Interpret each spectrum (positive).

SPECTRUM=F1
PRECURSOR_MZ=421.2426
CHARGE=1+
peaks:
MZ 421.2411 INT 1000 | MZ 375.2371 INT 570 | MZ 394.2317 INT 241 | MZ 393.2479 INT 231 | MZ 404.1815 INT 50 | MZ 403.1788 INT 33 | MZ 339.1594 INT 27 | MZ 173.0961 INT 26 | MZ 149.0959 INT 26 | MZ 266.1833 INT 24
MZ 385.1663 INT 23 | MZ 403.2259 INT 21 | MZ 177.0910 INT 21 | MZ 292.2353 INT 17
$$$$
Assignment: Ion C19H34N4NaO5+, likely [M+Na]+ of C19H34N4O5; structure open. Another ion of the same compound would help confirm this. (p = 0.83). Eluted at 4.0 min.
Assigned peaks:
  m/z 149.0959 C10H13O+
  m/z 173.0961 C12H13O+
  m/z 266.1833 C12H25N3NaO2+ loss of C7H9NO3
  m/z 375.2371 C18H32N4NaO3+ loss of CH2O2
  m/z 393.2479 C18H34N4NaO4+ loss of CO
  m/z 394.2317 C18H33N3NaO5+ loss of HCN
  m/z 421.2411 C19H34N4NaO5+ precursor

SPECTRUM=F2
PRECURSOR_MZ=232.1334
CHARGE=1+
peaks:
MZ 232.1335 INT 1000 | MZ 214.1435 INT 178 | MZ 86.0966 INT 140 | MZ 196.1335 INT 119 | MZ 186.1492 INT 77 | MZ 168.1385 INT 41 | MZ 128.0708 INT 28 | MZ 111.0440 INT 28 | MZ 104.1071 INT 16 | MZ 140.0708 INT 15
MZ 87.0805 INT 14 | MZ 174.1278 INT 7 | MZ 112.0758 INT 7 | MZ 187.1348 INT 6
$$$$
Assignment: Small ions: 168.1385 C10H18NO+, 140.0708 C7H10NO2+, 128.0708 C6H10NO2+, 111.0440 C6H7O2+, 87.0805 C5H11O+, 86.0966 C5H12N+. Possible markers: 86.0966 (leucine or isoleucine immonium). Eluted at 3.0 min.

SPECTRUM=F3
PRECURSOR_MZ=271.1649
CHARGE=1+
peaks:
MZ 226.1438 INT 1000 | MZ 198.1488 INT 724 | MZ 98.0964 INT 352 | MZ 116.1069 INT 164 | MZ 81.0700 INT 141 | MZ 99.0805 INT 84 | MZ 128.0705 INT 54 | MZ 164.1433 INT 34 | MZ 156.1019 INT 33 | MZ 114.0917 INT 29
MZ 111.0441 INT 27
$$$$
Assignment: Losses from the precursor: CH3NO to 226.1438. Tentative formulas, best first: C13H23N2O4+ (100% of fragment height). If right, neutral C13H22N2O4, [M+H]+. If C13H23N2O4+: peaks explained: 226.1438 C12H20NO3+, 198.1488 C11H20NO2+, 128.0705 C6H10NO2+, 116.1069 C6H14NO+, 99.0805 C6H11O+, 98.0964 C6H12N+, 81.0700 C6H9+. Eluted at 3.9 min.

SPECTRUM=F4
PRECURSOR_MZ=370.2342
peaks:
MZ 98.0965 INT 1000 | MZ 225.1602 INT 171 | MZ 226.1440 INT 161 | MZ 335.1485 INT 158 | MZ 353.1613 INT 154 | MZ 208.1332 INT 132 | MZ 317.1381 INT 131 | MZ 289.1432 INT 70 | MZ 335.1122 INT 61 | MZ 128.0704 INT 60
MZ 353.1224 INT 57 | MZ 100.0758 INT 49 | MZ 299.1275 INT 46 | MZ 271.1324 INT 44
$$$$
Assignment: Tentative composition C18H32N3O5+. (p = 0.59). Eluted at 4.0 min.
Assigned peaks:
  m/z 98.0965 C6H12N+
  m/z 100.0758 C5H10NO+
  m/z 128.0704 C6H10NO2+
  m/z 208.1332 C12H18NO2+ loss of C6H14N2O3
  m/z 225.1602 C12H21N2O2+ loss of C6H11NO3
  m/z 226.1440 C12H20NO3+ loss of C6H12N2O2

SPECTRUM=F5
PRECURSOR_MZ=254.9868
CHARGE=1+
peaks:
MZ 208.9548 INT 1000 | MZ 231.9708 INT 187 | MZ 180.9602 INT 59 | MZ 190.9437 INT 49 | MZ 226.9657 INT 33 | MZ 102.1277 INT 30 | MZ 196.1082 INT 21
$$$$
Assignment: Reads as inorganic or metal-containing ion. (p = 0.80). Eluted at 0.6 min.

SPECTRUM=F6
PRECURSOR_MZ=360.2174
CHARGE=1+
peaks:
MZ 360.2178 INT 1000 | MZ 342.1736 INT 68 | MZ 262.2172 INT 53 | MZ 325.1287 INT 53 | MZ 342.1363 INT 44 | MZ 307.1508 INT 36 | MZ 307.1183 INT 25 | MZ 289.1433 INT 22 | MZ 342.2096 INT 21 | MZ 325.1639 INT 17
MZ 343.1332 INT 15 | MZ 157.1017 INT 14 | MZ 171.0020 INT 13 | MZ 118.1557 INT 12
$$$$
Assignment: Small ions: 157.1017 C12H13+. Eluted at 4.3 min.

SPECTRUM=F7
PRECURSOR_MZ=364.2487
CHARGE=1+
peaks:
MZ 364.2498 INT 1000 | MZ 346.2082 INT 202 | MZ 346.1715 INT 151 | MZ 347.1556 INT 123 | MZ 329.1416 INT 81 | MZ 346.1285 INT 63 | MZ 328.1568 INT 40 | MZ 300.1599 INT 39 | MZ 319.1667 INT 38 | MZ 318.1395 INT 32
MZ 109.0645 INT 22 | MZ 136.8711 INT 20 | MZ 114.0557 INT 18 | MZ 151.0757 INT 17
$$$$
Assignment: Tentative composition C21H34NO4+. Eluted at 4.0 min.

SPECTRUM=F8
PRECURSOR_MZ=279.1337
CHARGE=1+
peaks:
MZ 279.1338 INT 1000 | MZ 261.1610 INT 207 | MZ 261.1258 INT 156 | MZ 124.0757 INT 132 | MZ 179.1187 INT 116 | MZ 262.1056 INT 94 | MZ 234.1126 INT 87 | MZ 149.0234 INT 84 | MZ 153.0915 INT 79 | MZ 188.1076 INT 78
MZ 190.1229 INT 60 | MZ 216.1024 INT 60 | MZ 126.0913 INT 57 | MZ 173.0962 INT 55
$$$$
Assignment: Tentative composition C14H19N2O4+. (p = 0.90). Eluted at 3.8 min.
Assigned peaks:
  m/z 124.0757 C7H10NO+ loss of C7H9NO3
  m/z 126.0913 C7H12NO+ loss of C7H7NO3
  m/z 149.0234 C8H5O3+ loss of C6H14N2O
  m/z 153.0915 C9H13O2+ loss of C5H6N2O2
  m/z 173.0962 C12H13O+ loss of C2H6N2O3
  m/z 179.1187 C10H15N2O+ loss of C4H4O3
  m/z 188.1076 C12H14NO+ loss of C2H5NO3
  m/z 190.1229 C12H16NO+ loss of C2H3NO3
  m/z 216.1024 C13H14NO2+ loss of CH5NO2
  m/z 234.1126 C13H16NO3+ loss of CH3NO
  m/z 279.1338 C14H19N2O4+ precursor

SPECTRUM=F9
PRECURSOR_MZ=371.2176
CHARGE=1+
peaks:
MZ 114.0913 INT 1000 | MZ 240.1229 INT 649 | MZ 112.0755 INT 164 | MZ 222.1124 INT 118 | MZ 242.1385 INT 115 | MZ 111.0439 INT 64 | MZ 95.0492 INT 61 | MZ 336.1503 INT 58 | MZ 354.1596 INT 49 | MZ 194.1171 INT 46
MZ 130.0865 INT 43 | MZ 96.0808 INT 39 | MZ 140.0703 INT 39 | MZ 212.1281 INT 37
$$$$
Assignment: Ion C18H31N2O6+, likely [M+H]+ of C18H30N2O6; structure open. (p = 0.78). Eluted at 4.1 min.
Assigned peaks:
  m/z 95.0492 C6H7O+
  m/z 111.0439 C6H7O2+
  m/z 112.0755 C6H10NO+
  m/z 114.0913 C6H12NO+
  m/z 130.0865 C6H12NO2+
  m/z 194.1171 C11H16NO2+ loss of C7H15NO4
  m/z 222.1124 C12H16NO3+ loss of C6H15NO3
  m/z 240.1229 C12H18NO4+ loss of C6H13NO2
  m/z 242.1385 C12H20NO4+ loss of C6H11NO2

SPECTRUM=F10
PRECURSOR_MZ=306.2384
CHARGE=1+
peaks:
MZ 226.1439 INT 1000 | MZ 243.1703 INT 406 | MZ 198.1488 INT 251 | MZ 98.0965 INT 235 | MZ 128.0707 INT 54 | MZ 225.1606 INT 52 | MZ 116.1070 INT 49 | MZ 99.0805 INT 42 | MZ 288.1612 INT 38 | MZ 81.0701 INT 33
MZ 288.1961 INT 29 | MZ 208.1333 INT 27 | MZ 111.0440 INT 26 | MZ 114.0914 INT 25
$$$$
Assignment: Small ions: 128.0707 C6H10NO2+, 98.0965 C6H12N+. Tentative formulas, best first: C14H32N3O4+ (58% of fragment height). Eluted at 3.0 min.

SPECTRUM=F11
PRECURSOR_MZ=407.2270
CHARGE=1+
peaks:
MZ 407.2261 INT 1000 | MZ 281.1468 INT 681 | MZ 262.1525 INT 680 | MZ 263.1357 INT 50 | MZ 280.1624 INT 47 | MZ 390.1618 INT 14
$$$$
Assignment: Ion C18H32N4NaO5+, likely [M+Na]+ of C18H32N4O5; structure open. Another ion of the same compound would help confirm this. (p = 0.82). Eluted at 3.3 min.
Assigned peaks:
  m/z 262.1525 C12H21N3NaO2+ loss of C6H11NO3
  m/z 280.1624 C12H23N3NaO3+ loss of C6H9NO2
  m/z 281.1468 C12H22N2NaO4+ loss of C6H10N2O
  m/z 407.2261 C18H32N4NaO5+ precursor

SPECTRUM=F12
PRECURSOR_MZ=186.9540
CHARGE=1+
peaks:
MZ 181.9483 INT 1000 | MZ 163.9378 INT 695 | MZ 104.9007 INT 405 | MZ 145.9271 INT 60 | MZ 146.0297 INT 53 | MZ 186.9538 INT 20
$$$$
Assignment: Reads as inorganic or metal-containing ion. (p = 0.80). Eluted at 0.6 min.

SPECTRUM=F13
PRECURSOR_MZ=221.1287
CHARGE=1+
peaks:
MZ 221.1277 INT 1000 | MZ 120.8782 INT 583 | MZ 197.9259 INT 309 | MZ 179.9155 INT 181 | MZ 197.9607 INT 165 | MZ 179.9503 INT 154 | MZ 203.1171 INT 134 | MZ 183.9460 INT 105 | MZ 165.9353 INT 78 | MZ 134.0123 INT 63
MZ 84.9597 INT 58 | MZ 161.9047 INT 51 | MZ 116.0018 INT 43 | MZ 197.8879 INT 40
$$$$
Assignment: Tentative composition C12H17N2O2+. This spectrum alone may not be enough to confirm it. Some main peaks are unassigned, so the spectrum may be mixed. Eluted at 0.7 min.

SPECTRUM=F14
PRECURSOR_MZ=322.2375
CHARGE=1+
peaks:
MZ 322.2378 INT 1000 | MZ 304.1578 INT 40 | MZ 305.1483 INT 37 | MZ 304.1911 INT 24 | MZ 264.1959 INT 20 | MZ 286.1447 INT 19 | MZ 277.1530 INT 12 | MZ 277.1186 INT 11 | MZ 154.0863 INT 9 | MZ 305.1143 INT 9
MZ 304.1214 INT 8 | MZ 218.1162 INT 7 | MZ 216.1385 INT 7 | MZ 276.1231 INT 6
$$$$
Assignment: Tentative composition C19H32NO3+. This spectrum alone may not be enough to confirm it. Eluted at 3.4 min.

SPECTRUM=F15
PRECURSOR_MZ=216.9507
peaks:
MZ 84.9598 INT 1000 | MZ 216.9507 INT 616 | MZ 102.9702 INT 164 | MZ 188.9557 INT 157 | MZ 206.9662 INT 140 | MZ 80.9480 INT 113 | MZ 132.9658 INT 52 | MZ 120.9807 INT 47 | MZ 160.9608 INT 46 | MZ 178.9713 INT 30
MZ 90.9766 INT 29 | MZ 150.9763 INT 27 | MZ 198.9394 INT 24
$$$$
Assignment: Reads as inorganic or metal-containing ion. (p = 0.80). Eluted at 0.6 min.

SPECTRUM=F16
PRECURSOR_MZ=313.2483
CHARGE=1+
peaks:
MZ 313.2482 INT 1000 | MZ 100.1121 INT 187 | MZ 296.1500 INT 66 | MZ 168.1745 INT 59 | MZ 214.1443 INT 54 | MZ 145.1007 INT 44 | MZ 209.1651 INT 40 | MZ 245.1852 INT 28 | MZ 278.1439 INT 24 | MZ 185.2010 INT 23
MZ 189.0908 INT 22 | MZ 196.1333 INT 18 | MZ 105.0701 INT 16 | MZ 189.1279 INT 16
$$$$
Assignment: Losses from the precursor: C5H8 to 245.1852. Small ions: 168.1745 C11H22N+, 105.0701 C8H9+, 100.1121 C6H14N+. Eluted at 3.8 min.

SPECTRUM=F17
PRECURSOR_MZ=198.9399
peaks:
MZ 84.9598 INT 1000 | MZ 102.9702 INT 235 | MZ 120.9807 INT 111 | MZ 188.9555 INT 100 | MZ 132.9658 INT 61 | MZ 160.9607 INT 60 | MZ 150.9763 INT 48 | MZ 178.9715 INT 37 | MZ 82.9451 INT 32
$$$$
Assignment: Reads as inorganic or metal-containing ion. (p = 0.80). Eluted at 0.6 min.

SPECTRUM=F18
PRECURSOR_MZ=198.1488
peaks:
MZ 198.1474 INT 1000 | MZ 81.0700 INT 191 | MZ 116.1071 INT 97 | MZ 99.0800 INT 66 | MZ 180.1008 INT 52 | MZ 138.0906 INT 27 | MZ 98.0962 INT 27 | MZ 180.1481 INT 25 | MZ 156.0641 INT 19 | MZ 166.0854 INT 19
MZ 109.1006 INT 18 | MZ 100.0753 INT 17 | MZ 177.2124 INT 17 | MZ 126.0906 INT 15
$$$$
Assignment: Ion C11H20NO2+, likely [M+H]+ of C11H19NO2; structure open. (p = 0.84). Eluted at 2.9 min.
Chance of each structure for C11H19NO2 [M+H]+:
  C=CCCC(=O)NCCCCCC=O (in silico) (13%)
  N-(3-hydroxy-2,2-dimethylcyclobutyl)-3-methylbut-2-enamide, CC(C)=CC(=O)NC1CC(O)C1(C)C (9%)
  N-(4-hydroxycyclohexyl)-3-methylbut-2-enamide, CC(C)=CC(=O)NC1CCC(O)CC1 (3%)
  not listed (75%)
Assigned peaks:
  m/z 81.0700 C6H9+ loss of C5H11NO2
  m/z 98.0962 C6H12N+ loss of C5H8O2
  m/z 99.0800 C6H11O+ loss of C5H9NO
  m/z 100.0753 C5H10NO+ loss of C6H10O
  m/z 109.1006 C8H13+ loss of C3H7NO2
  m/z 116.1071 C6H14NO+ loss of C5H6O
  m/z 126.0906 C7H12NO+ loss of C4H8O
  m/z 138.0906 C8H12NO+ loss of C3H8O
  m/z 198.1474 C11H20NO2+ precursor

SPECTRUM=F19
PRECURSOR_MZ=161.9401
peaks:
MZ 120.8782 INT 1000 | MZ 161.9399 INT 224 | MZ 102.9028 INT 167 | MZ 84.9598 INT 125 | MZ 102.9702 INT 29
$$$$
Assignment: Reads as inorganic or metal-containing ion. (p = 0.80). Eluted at 0.7 min.

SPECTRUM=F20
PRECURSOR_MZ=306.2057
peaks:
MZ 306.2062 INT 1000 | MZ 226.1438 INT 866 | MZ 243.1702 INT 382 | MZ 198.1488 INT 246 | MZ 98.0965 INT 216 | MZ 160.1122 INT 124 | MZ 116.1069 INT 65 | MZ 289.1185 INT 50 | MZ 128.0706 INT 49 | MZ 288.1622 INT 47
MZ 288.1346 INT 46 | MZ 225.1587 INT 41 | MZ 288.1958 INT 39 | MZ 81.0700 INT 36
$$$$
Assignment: Tentative composition C18H28NO3+. (p = 0.72). Eluted at 2.9 min.
Assigned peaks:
  m/z 81.0700 C6H9+
  m/z 98.0965 C6H12N+
  m/z 116.1069 C6H14NO+ loss of C12H14O2
  m/z 128.0706 C6H10NO2+ loss of C12H18O
  m/z 160.1122 C11H14N+ loss of C7H14O3
  m/z 198.1488 C11H20NO2+ loss of C7H8O
  m/z 226.1438 C12H20NO3+ loss of C6H8
  m/z 288.1958 C18H26NO2+ loss of H2O
  m/z 306.2062 C18H28NO3+ precursor

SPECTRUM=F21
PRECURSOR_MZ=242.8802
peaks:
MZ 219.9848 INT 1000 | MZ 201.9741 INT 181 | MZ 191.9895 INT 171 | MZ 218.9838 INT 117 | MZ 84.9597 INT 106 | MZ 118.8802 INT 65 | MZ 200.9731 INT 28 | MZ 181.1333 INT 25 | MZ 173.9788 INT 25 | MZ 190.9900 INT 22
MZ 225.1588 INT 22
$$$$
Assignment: Reads as inorganic or metal-containing ion. (p = 0.80). Eluted at 0.7 min.

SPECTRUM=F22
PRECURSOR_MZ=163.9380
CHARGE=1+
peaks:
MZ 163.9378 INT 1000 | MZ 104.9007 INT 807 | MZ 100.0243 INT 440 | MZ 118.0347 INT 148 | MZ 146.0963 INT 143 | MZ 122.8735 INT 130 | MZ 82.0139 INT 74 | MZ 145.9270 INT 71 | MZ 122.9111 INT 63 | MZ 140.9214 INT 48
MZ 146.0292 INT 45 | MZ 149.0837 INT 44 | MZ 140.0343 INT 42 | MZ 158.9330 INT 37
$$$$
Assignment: No confident match or formula. Eluted at 0.7 min.

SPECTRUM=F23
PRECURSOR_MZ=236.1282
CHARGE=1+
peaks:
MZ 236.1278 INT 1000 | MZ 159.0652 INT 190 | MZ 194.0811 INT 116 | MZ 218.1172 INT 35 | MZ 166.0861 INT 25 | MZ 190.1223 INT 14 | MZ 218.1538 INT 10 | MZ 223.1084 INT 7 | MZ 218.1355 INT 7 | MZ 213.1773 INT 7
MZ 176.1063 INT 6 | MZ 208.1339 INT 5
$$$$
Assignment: Tentative composition C13H18NO3+. Eluted at 3.5 min.

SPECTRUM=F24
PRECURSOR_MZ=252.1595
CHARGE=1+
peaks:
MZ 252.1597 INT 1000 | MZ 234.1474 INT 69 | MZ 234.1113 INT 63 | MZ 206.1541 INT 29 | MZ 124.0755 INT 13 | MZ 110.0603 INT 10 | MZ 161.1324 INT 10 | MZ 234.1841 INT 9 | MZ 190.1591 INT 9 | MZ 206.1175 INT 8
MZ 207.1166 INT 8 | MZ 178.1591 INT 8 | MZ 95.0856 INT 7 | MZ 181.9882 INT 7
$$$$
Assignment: Tentative composition C14H22NO3+. Eluted at 3.0 min.

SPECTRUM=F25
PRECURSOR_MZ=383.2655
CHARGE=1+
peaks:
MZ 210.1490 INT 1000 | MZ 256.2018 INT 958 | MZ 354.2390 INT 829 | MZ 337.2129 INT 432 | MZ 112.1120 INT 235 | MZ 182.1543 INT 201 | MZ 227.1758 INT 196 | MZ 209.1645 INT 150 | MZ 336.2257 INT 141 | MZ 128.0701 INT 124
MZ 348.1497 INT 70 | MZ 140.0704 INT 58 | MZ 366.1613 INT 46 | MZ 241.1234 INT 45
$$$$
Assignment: Ion C19H35N4O4+, likely [M+H]+ of C19H34N4O4; structure open. (p = 0.86). Eluted at 3.4 min.
Assigned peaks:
  m/z 112.1120 C7H14N+
  m/z 128.0701 C6H10NO2+
  m/z 140.0704 C7H10NO2+
  m/z 182.1543 C11H20NO+
  m/z 209.1645 C12H21N2O+ loss of C7H14N2O3
  m/z 210.1490 C12H20NO2+ loss of C7H15N3O2
  m/z 227.1758 C12H23N2O2+ loss of C7H12N2O2
  m/z 256.2018 C13H26N3O2+ loss of C6H9NO2
  m/z 337.2129 C18H29N2O4+ loss of CH6N2
  m/z 354.2390 C18H32N3O4+ loss of CH3N

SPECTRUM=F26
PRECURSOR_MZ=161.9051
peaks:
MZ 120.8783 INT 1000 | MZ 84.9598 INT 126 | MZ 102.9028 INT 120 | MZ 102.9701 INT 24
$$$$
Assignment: Reads as inorganic or metal-containing ion. (p = 0.80). Eluted at 0.7 min.

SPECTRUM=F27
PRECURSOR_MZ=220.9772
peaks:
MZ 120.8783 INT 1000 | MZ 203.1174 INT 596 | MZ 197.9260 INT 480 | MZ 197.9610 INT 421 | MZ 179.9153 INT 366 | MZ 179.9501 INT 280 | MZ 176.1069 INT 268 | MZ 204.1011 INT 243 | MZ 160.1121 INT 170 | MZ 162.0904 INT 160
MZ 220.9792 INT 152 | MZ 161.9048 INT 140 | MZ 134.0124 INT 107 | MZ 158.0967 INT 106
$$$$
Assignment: Not annotated. Eluted at 0.6 min.

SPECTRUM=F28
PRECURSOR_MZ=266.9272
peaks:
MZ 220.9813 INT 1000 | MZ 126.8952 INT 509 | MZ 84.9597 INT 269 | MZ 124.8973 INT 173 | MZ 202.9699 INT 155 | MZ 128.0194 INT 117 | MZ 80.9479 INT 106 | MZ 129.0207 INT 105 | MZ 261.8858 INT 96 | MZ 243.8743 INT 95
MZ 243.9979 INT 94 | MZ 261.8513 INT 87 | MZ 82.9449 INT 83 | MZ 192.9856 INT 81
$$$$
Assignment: Reads as inorganic or metal-containing ion. (p = 0.80). Eluted at 0.6 min.

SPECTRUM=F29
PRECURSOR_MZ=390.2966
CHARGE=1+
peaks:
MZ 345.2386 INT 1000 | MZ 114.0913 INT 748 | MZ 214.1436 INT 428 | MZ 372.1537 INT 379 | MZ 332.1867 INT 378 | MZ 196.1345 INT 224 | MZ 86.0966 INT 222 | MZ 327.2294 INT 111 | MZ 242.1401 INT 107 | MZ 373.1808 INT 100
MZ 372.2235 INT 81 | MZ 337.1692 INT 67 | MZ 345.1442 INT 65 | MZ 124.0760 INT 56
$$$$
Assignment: Losses from the precursor: C2H7N to 345.2386. Small ions: 124.0760 C7H10NO+, 114.0913 C6H12NO+, 86.0966 C5H12N+. Possible markers: 86.0966 (leucine or isoleucine immonium). Tentative formulas, best first: C19H40N3O5+ (44% of fragment height). Eluted at 4.1 min.

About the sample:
Source given for the study: environmental samples
Mass spectrometer: Q Exactive
Preparation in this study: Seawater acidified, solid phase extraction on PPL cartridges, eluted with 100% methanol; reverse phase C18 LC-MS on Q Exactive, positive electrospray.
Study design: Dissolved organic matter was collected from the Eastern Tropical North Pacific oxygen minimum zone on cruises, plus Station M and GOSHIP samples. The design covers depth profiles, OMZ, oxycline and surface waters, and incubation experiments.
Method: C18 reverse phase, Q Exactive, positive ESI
Extract: solid phase extraction (PPL), methanol
Material: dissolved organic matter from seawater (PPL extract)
Title: Lab ETNP 2017 and 2018
